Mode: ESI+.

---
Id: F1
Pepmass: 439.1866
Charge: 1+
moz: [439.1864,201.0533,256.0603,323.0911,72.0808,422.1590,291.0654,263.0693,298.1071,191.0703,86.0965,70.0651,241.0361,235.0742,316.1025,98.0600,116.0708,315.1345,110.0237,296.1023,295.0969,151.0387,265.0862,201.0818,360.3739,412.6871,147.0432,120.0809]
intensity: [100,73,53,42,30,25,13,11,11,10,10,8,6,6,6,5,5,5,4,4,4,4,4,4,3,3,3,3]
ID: Ion C24H27N2O6+, likely [M+H]+ of C24H26N2O6; structure open. Confidence 0.84. RT = 4.0 min.
Peaks: m/z 439.1864 precursor | m/z 422.1590 C24H24NO6+ (NH3 lost) | m/z 323.0911 C19H15O5+ | m/z 315.1345 C17H19N2O4+ | m/z 298.1071 C17H16NO4+ | m/z 295.0969 C18H15O4+ | m/z 291.0654 C18H11O4+ | m/z 265.0862 C17H13O3+ | m/z 263.0693 C17H11O3+ | m/z 256.0603 C14H10NO4+ | m/z 191.0703 C11H11O3+ | m/z 151.0387 C8H7O3+ | m/z 147.0432 C9H7O2+ | m/z 120.0809 C8H10N+ | m/z 116.0708 C5H10NO2+ | m/z 110.0237 C5H4NO2+ | m/z 98.0600 C5H8NO+ | m/z 86.0965 C5H12N+ | m/z 72.0808 C4H10N+ | m/z 70.0651 C4H8N+

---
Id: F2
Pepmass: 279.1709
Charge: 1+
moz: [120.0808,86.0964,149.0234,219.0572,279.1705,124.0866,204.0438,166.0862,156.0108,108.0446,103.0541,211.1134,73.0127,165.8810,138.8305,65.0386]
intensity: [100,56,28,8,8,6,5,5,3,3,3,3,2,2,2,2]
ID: Tentatively H-Ile-Phe, CCC(C)C(N)C(=O)NC(Cc1ccccc1)C(=O)O or a related isomer (C15H22N2O3, [M+H]+). Confidence 0.63. RT = 4.0 min.
Chance of each structure for C15H22N2O3 [M+H]+: H-Leu-Phe-OH, CC(C)CC(N)C(=O)NC(Cc1ccccc1)C(=O)O, p=0.12 | H-Phe-Leu-OH, CC(C)CC(NC(=O)C(N)Cc1ccccc1)C(=O)O, p=0.06 | H-Ile-Phe, CCC(C)C(N)C(=O)NC(Cc1ccccc1)C(=O)O, p=0.05 | Phenylalanylisoleucine, CCC(C)C(NC(=O)C(N)Cc1ccccc1)C(=O)O, p=0.03 | other, p=0.74
Peaks: m/z 279.1705 precursor | m/z 166.0862 C9H12NO2+ | m/z 149.0234 C8H5O3+ | m/z 120.0808 C8H10N+ | m/z 86.0964 C5H12N+

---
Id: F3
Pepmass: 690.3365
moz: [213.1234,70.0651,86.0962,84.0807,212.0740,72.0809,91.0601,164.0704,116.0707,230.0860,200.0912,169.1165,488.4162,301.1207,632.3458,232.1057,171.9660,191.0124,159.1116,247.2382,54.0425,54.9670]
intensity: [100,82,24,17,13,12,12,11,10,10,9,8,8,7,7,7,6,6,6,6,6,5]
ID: Ion C30H52N5O11S+, likely [M+H]+ of C30H51N5O11S; structure open. Confidence 0.87. RT = 4.0 min.
Chance of each structure for C30H51N5O11S [M+H]+: CSCCC(NCC(=O)C(O)C(O)C(O)CO)C(=O)NC(C)C(=O)NC(CC(C)C)C(=O)N1CCCC1C(=O)N1CCCC1C(=O)O (in silico), p=0.20 | other, p=0.80
Peaks: m/z 247.2382 C13H31N2O2+ | m/z 230.0860 C6H16NO8+ | m/z 213.1234 C10H17N2O3+ | m/z 212.0740 C10H14NO2S+ | m/z 200.0912 C9H14NO4+ | m/z 164.0704 C9H10NO2+ | m/z 116.0707 C5H10NO2+ | m/z 86.0962 C5H12N+ | m/z 84.0807 C5H10N+ | m/z 72.0809 C4H10N+ | m/z 70.0651 C4H8N+

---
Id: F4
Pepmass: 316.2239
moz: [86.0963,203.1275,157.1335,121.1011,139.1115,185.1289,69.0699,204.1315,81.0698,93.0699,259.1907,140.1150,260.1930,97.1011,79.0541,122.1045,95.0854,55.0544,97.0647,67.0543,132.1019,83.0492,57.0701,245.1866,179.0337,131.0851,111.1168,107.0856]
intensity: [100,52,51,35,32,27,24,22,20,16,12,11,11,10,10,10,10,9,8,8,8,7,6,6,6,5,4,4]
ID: Ion C15H30N3O4+, likely [M+H]+ of C15H29N3O4; structure open. Confidence 0.82. RT = 4.1 min.
Peaks: m/z 259.1907 C14H27O4+ (CH3N3 lost) | m/z 245.1866 C12H25N2O3+ (C3H5NO lost) | m/z 203.1275 C10H19O4+ | m/z 185.1289 C9H17N2O2+ | m/z 157.1335 C8H17N2O+ | m/z 139.1115 C9H15O+ | m/z 132.1019 C6H14NO2+ | m/z 131.0851 C10H11+ | m/z 121.1011 C9H13+ | m/z 111.1168 C8H15+ | m/z 107.0856 C8H11+ | m/z 97.1011 C7H13+ | m/z 97.0647 C6H9O+ | m/z 95.0854 C7H11+ | m/z 93.0699 C7H9+ | m/z 86.0963 C5H12N+ | m/z 83.0492 C5H7O+ | m/z 81.0698 C6H9+ | m/z 79.0541 C6H7+ | m/z 69.0699 C5H9+ | m/z 67.0543 C5H7+ | m/z 57.0701 C4H9+ | m/z 55.0544 C4H7+

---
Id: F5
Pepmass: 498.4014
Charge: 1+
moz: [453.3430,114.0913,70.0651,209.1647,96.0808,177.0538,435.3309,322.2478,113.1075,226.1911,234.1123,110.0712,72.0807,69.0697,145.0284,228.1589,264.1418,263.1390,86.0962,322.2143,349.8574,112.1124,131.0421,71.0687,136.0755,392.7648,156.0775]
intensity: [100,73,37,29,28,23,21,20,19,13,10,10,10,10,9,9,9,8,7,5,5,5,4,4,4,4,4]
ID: Ranked ion formulas (unconfirmed): C26H52N5O4+ (86% of fragment height). Precursor loses C2H7N to 453.3430. Fragments with one fitting formula: 114.0913 C6H12NO+, 113.1075 C6H13N2+, 110.0712 C5H8N3+, 96.0808 C6H10N+, 86.0962 C5H12N+, 72.0807 C4H10N+, 70.0651 C4H8N+, 69.0697 C5H9+. Often a marker: 70.0651 (proline immonium); isomers are possible. RT = 4.1 min

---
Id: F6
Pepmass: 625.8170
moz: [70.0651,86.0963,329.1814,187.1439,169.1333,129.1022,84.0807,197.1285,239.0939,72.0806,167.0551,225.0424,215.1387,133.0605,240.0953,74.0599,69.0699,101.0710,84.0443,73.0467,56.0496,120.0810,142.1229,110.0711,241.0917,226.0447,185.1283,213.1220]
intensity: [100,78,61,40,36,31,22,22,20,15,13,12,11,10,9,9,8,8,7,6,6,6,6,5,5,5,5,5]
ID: Fragments with one fitting formula: 169.1333 C9H17N2O+, 142.1229 C8H16NO+, 129.1022 C6H13N2O+, 120.0810 C8H10N+, 110.0711 C5H8N3+, 101.0710 C4H9N2O+, 86.0963 C5H12N+, 84.0807 C5H10N+, 84.0443 C4H6NO+, 74.0599 C3H8NO+, 72.0806 C4H10N+, 70.0651 C4H8N+, 69.0699 C5H9+, 56.0496 C3H6N+. Often a marker: 86.0963 (leucine or isoleucine immonium), 84.0807 (lysine or pipecolate immonium), 70.0651 (proline immonium); isomers are possible. RT = 4.1 min

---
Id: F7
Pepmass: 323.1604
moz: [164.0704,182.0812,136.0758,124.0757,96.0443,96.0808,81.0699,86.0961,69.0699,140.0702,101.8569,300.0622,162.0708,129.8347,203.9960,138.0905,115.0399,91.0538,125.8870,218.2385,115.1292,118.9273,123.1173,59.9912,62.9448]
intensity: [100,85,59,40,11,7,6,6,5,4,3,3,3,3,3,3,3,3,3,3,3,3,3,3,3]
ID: Ion formula probably C16H23N2O5+. Confidence 0.51. RT = 4.1 min.
Peaks: m/z 182.0812 C9H12NO3+ | m/z 164.0704 C9H10NO2+ | m/z 136.0758 C8H10NO+ | m/z 124.0757 C7H10NO+ | m/z 96.0808 C6H10N+ | m/z 96.0443 C5H6NO+ | m/z 86.0961 C5H12N+ | m/z 81.0699 C6H9+ | m/z 69.0699 C5H9+

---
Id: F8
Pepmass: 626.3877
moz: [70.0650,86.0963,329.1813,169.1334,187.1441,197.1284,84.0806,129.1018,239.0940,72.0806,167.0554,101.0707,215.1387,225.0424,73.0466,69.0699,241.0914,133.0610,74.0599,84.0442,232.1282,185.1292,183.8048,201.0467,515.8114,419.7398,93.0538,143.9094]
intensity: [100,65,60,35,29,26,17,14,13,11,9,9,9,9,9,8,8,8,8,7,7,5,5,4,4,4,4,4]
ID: Ion formula probably C29H52N7O8+. A better scan would help confirm this. Confidence 0.68. RT = 4.1 min.
Peaks: m/z 329.1813 C14H25N4O5+ | m/z 241.0914 C8H17O8+ | m/z 239.0940 C15H13NO2+• | m/z 232.1282 C9H18N3O4+ | m/z 215.1387 C10H19N2O3+ | m/z 197.1284 C10H17N2O2+ | m/z 187.1441 C9H19N2O2+ | m/z 185.1292 C9H17N2O2+ | m/z 169.1334 C9H17N2O+ | m/z 133.0610 C4H9N2O3+ | m/z 129.1018 C6H13N2O+ | m/z 101.0707 C4H9N2O+ | m/z 93.0538 C3H9O3+ | m/z 86.0963 C5H12N+ | m/z 84.0806 C5H10N+ | m/z 84.0442 C4H6NO+ | m/z 74.0599 C3H8NO+ | m/z 72.0806 C4H10N+ | m/z 70.0650 C4H8N+ | m/z 69.0699 C5H9+

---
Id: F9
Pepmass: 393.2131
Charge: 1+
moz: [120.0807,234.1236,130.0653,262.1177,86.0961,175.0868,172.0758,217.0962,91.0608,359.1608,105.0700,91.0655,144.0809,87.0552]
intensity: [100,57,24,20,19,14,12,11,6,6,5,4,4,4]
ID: Tentatively Asn-Phe-Leu, CC(C)CC(NC(=O)C(Cc1ccccc1)NC(=O)C(N)CC(N)=O)C(=O)O or a related isomer (C19H28N4O5, [M+H]+). Confidence 0.52. RT = 4.1 min.
Chance of each structure for C19H28N4O5 [M+H]+: Asn-Phe-Leu, CC(C)CC(NC(=O)C(Cc1ccccc1)NC(=O)C(N)CC(N)=O)C(=O)O, p=0.32 | Asn-Phe-Ile, CCC(C)C(NC(=O)C(Cc1ccccc1)NC(=O)C(N)CC(N)=O)C(=O)O, p=0.09 | other, p=0.59
Peaks: m/z 262.1177 C13H16N3O3+ | m/z 234.1236 C12H16N3O2+ | m/z 217.0962 C12H13N2O2+ | m/z 175.0868 C10H11N2O+ | m/z 172.0758 C11H10NO+ | m/z 144.0809 C10H10N+ | m/z 130.0653 C9H8N+ | m/z 120.0807 C8H10N+ | m/z 105.0700 C8H9+ | m/z 87.0552 C3H7N2O+ | m/z 86.0961 C5H12N+

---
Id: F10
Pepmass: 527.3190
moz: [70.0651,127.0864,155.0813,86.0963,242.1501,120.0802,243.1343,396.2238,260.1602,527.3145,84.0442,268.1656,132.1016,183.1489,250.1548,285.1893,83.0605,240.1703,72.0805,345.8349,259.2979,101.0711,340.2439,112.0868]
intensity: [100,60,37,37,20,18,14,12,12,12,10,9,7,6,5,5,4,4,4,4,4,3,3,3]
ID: Ion C24H43N6O7+, likely [M+H]+ of C24H42N6O7; structure open. Confidence 0.84. RT = 4.2 min.
Peaks: m/z 527.3145 precursor | m/z 396.2238 C18H30N5O5+ | m/z 268.1656 C13H22N3O3+ | m/z 260.1602 C11H22N3O4+ | m/z 250.1548 C13H20N3O2+ | m/z 242.1501 C11H20N3O3+ | m/z 240.1703 C12H22N3O2+ | m/z 183.1489 C10H19N2O+ | m/z 155.0813 C7H11N2O2+ | m/z 132.1016 C6H14NO2+ | m/z 127.0864 C6H11N2O+ | m/z 120.0802 C8H10N+ | m/z 86.0963 C5H12N+ | m/z 84.0442 C4H6NO+ | m/z 83.0605 C4H7N2+ | m/z 72.0805 C4H10N+ | m/z 70.0651 C4H8N+

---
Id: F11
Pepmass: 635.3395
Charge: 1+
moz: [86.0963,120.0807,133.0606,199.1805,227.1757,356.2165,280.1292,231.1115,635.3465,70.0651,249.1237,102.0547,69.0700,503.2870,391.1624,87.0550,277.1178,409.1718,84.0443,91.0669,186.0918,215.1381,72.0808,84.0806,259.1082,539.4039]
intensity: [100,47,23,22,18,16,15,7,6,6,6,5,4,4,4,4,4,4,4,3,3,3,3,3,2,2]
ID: Ion C30H47N6O9+, likely [M+H]+ of C30H46N6O9; structure open. Confidence 0.85. RT = 4.2 min.
Peaks: m/z 635.3465 precursor | m/z 503.2870 C26H39N4O6+ | m/z 356.2165 C15H28N6O4+• | m/z 280.1292 C13H18N3O4+ | m/z 249.1237 C13H17N2O3+ | m/z 227.1757 C12H23N2O2+ | m/z 199.1805 C11H23N2O+ | m/z 133.0606 C4H9N2O3+ | m/z 120.0807 C8H10N+ | m/z 102.0547 C4H8NO2+ | m/z 86.0963 C5H12N+ | m/z 70.0651 C4H8N+ | m/z 69.0700 C5H9+

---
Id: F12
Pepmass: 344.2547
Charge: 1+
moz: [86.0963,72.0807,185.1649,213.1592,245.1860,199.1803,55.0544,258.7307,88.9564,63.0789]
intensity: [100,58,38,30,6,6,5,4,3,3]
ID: Tentatively Val-Leu-Ile, CCC(C)C(NC(=O)C(CC(C)C)NC(=O)C(N)C(C)C)C(=O)O or a related isomer (C17H33N3O4, [M+H]+). Confidence 0.52. RT = 4.2 min.
Chance of each structure for C17H33N3O4 [M+H]+: Val-Ile-Ile, CCC(C)C(NC(=O)C(NC(=O)C(N)C(C)C)C(C)CC)C(=O)O, p=0.06 | Val-Ile-Leu, CCC(C)C(NC(=O)C(N)C(C)C)C(=O)NC(CC(C)C)C(=O)O, p=0.04 | Val-Leu-Ile, CCC(C)C(NC(=O)C(CC(C)C)NC(=O)C(N)C(C)C)C(=O)O, p=0.03 | other, p=0.87
Peaks: m/z 245.1860 C12H25N2O3+ (C5H9NO lost) | m/z 213.1592 C11H21N2O2+ | m/z 199.1803 C11H23N2O+ | m/z 185.1649 C10H21N2O+ | m/z 86.0963 C5H12N+ | m/z 72.0807 C4H10N+ | m/z 55.0544 C4H7+

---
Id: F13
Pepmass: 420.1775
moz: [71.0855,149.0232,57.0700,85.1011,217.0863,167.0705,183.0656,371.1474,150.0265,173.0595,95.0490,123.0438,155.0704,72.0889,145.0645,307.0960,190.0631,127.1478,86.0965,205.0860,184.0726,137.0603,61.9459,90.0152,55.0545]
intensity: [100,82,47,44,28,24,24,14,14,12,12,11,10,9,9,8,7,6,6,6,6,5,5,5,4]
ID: Fragments with one fitting formula: 167.0705 C9H11O3+, 155.0704 C8H11O3+, 127.1478 C9H19+, 123.0438 C7H7O2+, 95.0490 C6H7O+, 86.0965 C5H12N+, 85.1011 C6H13+, 71.0855 C5H11+, 57.0700 C4H9+. RT = 4.2 min

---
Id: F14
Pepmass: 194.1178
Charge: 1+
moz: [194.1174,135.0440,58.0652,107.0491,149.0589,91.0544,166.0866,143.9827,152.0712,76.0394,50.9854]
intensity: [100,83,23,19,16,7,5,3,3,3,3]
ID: [M]+ of C11H16NO2; best candidate, uncertain: (4-carboxyphenyl)methyl-trimethylazanium, C[N+](C)(C)Cc1ccc(C(=O)O)cc1. Confidence 0.55. RT = 4.3 min.
Chance of each structure for C11H16NO2 [M]+: (4-carboxyphenyl)methyl-trimethylazanium, C[N+](C)(C)Cc1ccc(C(=O)O)cc1, p=0.55 | (3-carboxyphenyl)methyl-trimethylazanium, C[N+](C)(C)Cc1cccc(C(=O)O)c1, p=0.06 | other, p=0.39
Peaks: m/z 194.1174 precursor | m/z 166.0866 C9H12NO2+ (C2H4 lost) | m/z 149.0589 C9H9O2+ (C2H7N lost) | m/z 135.0440 C8H7O2+ (C3H9N lost) | m/z 107.0491 C7H7O+ (C4H9NO lost) | m/z 91.0544 C7H7+ | m/z 58.0652 C3H8N+

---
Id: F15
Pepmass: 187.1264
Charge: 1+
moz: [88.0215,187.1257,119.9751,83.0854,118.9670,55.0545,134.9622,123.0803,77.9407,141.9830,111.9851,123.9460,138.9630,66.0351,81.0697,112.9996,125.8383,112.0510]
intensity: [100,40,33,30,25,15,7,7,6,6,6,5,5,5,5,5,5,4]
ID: Likely 3-cyclohexyl-1,1-dimethylthiourea, CN(C)C(=S)NC1CCCCC1 (C9H18N2S, [M+H]+). Confidence 0.71. RT = 4.3 min.
Chance of each structure for C9H18N2S [M+H]+: 3-cyclohexyl-1,1-dimethylthiourea, CN(C)C(=S)NC1CCCCC1, p=0.71 | other, p=0.29
Peaks: m/z 187.1257 precursor | m/z 88.0215 C3H6NS+ (C6H13N lost) | m/z 83.0854 C6H11+ | m/z 81.0697 C6H9+ | m/z 55.0545 C4H7+

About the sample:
Species: Mus musculus
MS platform: Q Exactive
Sample: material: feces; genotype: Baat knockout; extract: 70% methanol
Project: BAAT knockout mouse metabolome
Tags: Mouse, bile acid, BAAT
MassIVE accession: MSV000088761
